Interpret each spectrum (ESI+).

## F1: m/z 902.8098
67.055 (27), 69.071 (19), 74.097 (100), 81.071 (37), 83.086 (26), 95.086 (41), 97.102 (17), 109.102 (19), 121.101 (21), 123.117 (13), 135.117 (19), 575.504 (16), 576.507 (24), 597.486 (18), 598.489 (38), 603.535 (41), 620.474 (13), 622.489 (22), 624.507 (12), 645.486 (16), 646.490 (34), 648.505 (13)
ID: Small ions: 95.086 C7H11+, 81.071 C6H9+, 74.097 C4H12N+. No formula scored well. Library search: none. The spectrum may be mixed. It comes off at 19.3 min. CE 27.5.

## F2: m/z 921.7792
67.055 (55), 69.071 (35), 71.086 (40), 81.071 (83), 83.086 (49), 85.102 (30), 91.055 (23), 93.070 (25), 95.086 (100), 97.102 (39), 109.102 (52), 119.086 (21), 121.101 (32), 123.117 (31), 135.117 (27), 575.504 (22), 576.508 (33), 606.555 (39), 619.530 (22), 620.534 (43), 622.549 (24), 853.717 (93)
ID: Precursor loses C5H8 to 853.717. Small ions: 95.086 C7H11+, 81.071 C6H9+, 67.055 C5H7+. No formula scored well. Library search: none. It comes off at 19.4 min. CE 27.5.

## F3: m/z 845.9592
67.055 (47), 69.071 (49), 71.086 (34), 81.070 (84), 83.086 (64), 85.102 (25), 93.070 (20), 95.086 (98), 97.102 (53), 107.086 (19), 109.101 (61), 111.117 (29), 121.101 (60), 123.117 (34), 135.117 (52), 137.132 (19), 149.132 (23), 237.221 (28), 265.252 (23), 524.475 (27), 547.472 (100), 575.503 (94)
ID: Small ions: 95.086 C7H11+, 83.086 C6H11+, 81.070 C6H9+. No formula scored well. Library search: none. The spectrum may be mixed. It comes off at 19.4 min. CE 27.5.

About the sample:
Organism or sample type: Homo sapiens
Mass spectrometer: Thermo Q Exactive Orbitrap
Preparation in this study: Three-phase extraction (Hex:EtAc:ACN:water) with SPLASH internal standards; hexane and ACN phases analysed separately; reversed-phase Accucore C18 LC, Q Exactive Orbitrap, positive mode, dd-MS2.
Sample metadata: material: adipose tissue; clinical group: healthy; extract: hexane phase (neutral lipids); chromatography: Reversed phase; Thermo Accucore C18 (150 x 2.1mm,2.6um); extraction phase: HEX
Data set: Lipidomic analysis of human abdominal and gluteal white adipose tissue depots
